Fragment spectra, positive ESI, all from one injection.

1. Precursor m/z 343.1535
[105.035, 41](C7H5O+) [107.048, 7](C7H7O+) [114.845, 10] [140.064, 7] [163.076, 100](C10H11O2+) [164.052, 4] [164.079, 15] [164.865, 5] [186.029, 6] [247.094, 4](C14H15O4+) [250.953, 5] [269.104, 8] [286.897, 4] [296.296, 12] [297.305, 10] [298.302, 5] [305.205, 4] [327.200, 6] [341.348, 14]
Interpretation: Likely Di(propylene glycol) dibenzoate, CC(COCC(C)OC(=O)c1ccccc1)OC(=O)c1ccccc1 or a close isomer (C20H22O5, [M+H]+). This scan alone may not settle the call. Elutes at 375 s.
Chance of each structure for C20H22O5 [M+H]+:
  Di(propylene glycol) dibenzoate, CC(COCC(C)OC(=O)c1ccccc1)OC(=O)c1ccccc1: 0.47
  2-(2-benzoyloxypropoxy)propyl benzoate, CC(COC(=O)c1ccccc1)OCC(C)OC(=O)c1ccccc1: 0.05
  3-(3-benzoyloxypropoxy)propyl benzoate, O=C(OCCCOCCCOC(=O)c1ccccc1)c1ccccc1: 0.05
  something else: 0.43

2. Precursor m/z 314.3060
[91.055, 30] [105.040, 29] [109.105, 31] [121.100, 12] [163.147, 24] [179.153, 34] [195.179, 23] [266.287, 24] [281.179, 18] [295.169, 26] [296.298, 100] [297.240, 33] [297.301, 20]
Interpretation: Tentative composition C19H40NO2+. Elutes at 359 s.

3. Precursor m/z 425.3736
[109.103, 10](C8H13+) [151.147, 7](C11H19+) [157.122, 8](C9H17O2+) [176.158, 5] [196.927, 9] [208.910, 6] [267.112, 8] [277.004, 7] [281.228, 9] [307.861, 9] [310.931, 9] [312.163, 8] [317.018, 7] [320.888, 4] [322.310, 100](C21H40NO+) [323.203, 4] [323.312, 17] [323.800, 5] [324.337, 4] [345.236, 9] [362.291, 6] [376.219, 9] [377.276, 6] [389.086, 5] [389.262, 4] [389.317, 6] [408.178, 8] [425.374, 13](C25H49N2O3+ precursor)
Interpretation: Ion C25H49N2O3+, likely [M+H]+ of C25H48N2O3; structure open. Elutes at 372 s.
Chance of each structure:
  CCCCCCCCC=CCCCCCCCC(=O)NCCC[N+](C)(C)CC(=O)[O-] as [M+H]+: 0.30
  CCCCCCCCC=CCCCCCCCC(=O)NCCC[N+](C)(C)CC(=O)O as [M]+: 0.11
  something else: 0.59

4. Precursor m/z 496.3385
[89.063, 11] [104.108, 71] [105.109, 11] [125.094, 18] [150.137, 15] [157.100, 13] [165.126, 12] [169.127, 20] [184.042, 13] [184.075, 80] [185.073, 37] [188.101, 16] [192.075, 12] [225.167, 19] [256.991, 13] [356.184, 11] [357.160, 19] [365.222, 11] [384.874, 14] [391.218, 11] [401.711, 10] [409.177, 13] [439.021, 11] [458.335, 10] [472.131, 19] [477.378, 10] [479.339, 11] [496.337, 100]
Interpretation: Tentative composition C24H51NO7P+. Elutes at 363 s.

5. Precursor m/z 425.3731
[163.104, 4] [219.205, 4] [220.933, 4] [223.146, 3] [245.060, 4] [245.158, 3] [256.141, 3] [259.025, 3] [282.176, 4] [285.159, 4] [301.204, 3] [309.940, 3] [316.837, 3] [322.310, 100](C21H40NO+) [323.313, 24] [324.318, 4] [325.315, 3] [337.208, 8] [345.239, 4] [358.145, 4] [369.256, 3] [371.165, 5] [379.933, 4] [381.232, 3] [392.308, 3] [405.253, 4] [423.339, 3] [425.371, 17](C25H49N2O3+ precursor)
Interpretation: Ion C25H49N2O3+, likely [M+H]+ of C25H48N2O3; structure open. This scan alone may not settle the call. Elutes at 373 s.
Chance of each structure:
  CCCCCCCCC=CCCCCCCCC(=O)NCCC[N+](C)(C)CC(=O)[O-] as [M+H]+: 0.14
  CCCCCCCCC=CCCCCCCCC(=O)NCCC[N+](C)(C)CC(=O)O as [M]+: 0.06
  something else: 0.80

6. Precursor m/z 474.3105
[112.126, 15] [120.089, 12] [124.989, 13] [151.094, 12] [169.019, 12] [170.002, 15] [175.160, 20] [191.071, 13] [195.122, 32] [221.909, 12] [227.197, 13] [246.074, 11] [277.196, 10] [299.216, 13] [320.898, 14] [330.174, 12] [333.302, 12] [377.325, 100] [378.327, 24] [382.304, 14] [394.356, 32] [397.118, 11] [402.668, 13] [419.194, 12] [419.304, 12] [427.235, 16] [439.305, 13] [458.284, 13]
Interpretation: Tentative composition C21H48NO8S+. This scan alone may not settle the call. Elutes at 373 s.

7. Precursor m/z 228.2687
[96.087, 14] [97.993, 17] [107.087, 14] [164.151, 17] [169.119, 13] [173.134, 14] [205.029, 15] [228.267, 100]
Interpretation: Tentative composition C15H34N+. Elutes at 342 s.

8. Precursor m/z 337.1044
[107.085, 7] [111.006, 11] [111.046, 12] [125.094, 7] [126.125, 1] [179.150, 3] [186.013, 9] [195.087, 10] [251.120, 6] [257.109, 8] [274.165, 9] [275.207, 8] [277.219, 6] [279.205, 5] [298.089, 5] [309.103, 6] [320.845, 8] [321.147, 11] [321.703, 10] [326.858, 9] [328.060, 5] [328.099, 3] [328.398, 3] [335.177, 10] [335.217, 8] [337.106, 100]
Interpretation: Tentative composition C18H18NaO5+. Another ion of the same compound would help confirm this. Elutes at 342 s.

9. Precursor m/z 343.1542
[98.884, 5] [105.034, 32](C7H5O+) [105.873, 4] [156.082, 6] [157.035, 7] [163.075, 100](C10H11O2+) [163.147, 6](C12H19+) [163.991, 13] [164.078, 23] [165.077, 7] [165.151, 6] [216.918, 5] [223.092, 13] [240.036, 6] [240.246, 9] [265.175, 8] [271.044, 6] [281.248, 5] [292.276, 6] [296.298, 8] [300.917, 4] [309.278, 6] [325.257, 5] [326.025, 7] [328.319, 7] [329.163, 6] [341.308, 7] [341.352, 8]
Interpretation: Tentatively Di(propylene glycol) dibenzoate, CC(COCC(C)OC(=O)c1ccccc1)OC(=O)c1ccccc1 (C20H22O5, [M+H]+). Class: Benzene and substituted derivatives. Elutes at 367 s.
Chance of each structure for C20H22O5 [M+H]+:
  Di(propylene glycol) dibenzoate, CC(COCC(C)OC(=O)c1ccccc1)OC(=O)c1ccccc1: 0.60
  2-(2-benzoyloxypropoxy)propyl benzoate, CC(COC(=O)c1ccccc1)OCC(C)OC(=O)c1ccccc1: 0.07
  3-(3-benzoyloxypropoxy)propyl benzoate, O=C(OCCCOCCCOC(=O)c1ccccc1)c1ccccc1: 0.06
  something else: 0.27

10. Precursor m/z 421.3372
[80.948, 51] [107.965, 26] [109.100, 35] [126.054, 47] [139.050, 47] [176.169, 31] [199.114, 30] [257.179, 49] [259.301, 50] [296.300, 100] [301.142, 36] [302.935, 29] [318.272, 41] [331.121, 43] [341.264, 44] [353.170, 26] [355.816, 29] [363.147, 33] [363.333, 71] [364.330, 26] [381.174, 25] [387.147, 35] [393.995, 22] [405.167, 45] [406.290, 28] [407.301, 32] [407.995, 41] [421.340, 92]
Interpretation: Tentative composition C23H46N2NaO3+. This scan alone may not settle the call. Some main peaks are unassigned, so the spectrum may be mixed. Elutes at 361 s.

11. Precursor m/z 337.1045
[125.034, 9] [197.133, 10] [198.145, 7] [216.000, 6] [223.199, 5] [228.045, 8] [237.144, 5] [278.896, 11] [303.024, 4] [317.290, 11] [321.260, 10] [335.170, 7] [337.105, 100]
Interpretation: Tentative composition C18H18NaO5+. Another ion of the same compound would help confirm this. Elutes at 340 s.

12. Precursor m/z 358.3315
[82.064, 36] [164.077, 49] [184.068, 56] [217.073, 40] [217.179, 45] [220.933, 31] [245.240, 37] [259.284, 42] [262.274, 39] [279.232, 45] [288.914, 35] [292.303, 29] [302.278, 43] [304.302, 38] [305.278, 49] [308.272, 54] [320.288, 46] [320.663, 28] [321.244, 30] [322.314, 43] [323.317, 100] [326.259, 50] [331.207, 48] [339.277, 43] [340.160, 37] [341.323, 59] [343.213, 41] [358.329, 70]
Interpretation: Tentative composition C21H44NO3+. Some main peaks are unassigned, so the spectrum may be mixed. Elutes at 351 s.

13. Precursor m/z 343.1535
[97.103, 3] [105.034, 29](C7H5O+) [106.039, 5] [109.105, 3] [128.028, 4] [133.077, 5] [147.144, 4] [150.011, 3] [159.890, 3] [163.004, 3] [163.075, 100](C10H11O2+) [164.079, 19] [165.177, 2] [179.097, 3] [181.087, 3] [182.091, 4] [240.234, 3] [284.160, 3] [292.300, 3] [296.288, 5] [297.298, 5] [321.882, 3] [341.355, 8]
Interpretation: Tentatively Di(propylene glycol) dibenzoate, CC(COCC(C)OC(=O)c1ccccc1)OC(=O)c1ccccc1 (C20H22O5, [M+H]+). This scan alone may not settle the call. Elutes at 368 s.
Chance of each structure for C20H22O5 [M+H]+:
  Di(propylene glycol) dibenzoate, CC(COCC(C)OC(=O)c1ccccc1)OC(=O)c1ccccc1: 0.56
  2-(2-benzoyloxypropoxy)propyl benzoate, CC(COC(=O)c1ccccc1)OCC(C)OC(=O)c1ccccc1: 0.07
  3-(3-benzoyloxypropoxy)propyl benzoate, O=C(OCCCOCCCOC(=O)c1ccccc1)c1ccccc1: 0.05
  something else: 0.32

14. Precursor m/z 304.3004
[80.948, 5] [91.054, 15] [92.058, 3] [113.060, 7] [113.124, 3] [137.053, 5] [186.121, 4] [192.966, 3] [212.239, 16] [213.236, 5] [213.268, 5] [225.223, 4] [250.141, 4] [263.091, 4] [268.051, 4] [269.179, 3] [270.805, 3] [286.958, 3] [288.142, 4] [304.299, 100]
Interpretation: Tentatively Benzododecinium, CCCCCCCCCCCC[N+](C)(C)Cc1ccccc1 or a related isomer (C21H38N, [M]+). Elutes at 356 s.

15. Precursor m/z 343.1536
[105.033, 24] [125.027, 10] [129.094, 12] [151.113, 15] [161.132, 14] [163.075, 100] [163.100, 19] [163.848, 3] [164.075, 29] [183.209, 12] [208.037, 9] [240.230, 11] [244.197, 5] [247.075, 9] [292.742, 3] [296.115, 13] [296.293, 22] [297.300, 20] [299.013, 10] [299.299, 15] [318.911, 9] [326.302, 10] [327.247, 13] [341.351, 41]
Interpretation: Tentatively Di(propylene glycol) dibenzoate, CC(COCC(C)OC(=O)c1ccccc1)OC(=O)c1ccccc1 (C20H22O5, [M+H]+). Some main peaks are unassigned, so the spectrum may be mixed. Elutes at 369 s.

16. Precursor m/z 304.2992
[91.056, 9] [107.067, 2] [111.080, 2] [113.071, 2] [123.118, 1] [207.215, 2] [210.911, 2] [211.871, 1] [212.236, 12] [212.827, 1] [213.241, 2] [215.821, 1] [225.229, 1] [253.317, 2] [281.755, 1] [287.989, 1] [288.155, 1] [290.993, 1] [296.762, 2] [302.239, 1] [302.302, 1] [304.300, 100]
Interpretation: The ion is C21H38N+. Elutes at 353 s.

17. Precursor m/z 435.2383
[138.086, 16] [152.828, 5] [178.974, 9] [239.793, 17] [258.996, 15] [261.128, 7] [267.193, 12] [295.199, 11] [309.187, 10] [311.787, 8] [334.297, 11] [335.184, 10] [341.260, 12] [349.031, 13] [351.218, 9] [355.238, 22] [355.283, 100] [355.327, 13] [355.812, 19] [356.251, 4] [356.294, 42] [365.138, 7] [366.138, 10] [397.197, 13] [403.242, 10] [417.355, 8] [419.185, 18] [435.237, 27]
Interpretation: Tentative composition C19H40NaO7S+. This scan alone may not settle the call. Some main peaks are unassigned, so the spectrum may be mixed. Elutes at 375 s.

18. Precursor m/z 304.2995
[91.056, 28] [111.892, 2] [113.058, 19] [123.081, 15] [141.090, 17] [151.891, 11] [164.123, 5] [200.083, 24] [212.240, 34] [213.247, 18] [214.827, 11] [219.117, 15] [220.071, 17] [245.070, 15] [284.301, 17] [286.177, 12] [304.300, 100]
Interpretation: Tentative composition C21H38N+. Some main peaks are unassigned, so the spectrum may be mixed. Elutes at 358 s.

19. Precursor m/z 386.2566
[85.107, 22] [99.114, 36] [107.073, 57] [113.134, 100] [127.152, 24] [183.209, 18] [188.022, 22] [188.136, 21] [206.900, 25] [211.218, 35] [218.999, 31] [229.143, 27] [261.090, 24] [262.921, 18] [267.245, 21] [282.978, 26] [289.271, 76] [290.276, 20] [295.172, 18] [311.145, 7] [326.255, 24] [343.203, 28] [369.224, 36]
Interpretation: Tentative composition C17H40NO6S+. Another ion of the same compound would help confirm this. Elutes at 363 s.

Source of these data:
Sample origin: Homo sapiens
Instrument: maXis
Sample: method: C18 positive ESI, maXis Q-TOF; time: week 5.5; treatment: common beauty products applied; clinical group: healthy; material: skin swab, Foot
Dataset: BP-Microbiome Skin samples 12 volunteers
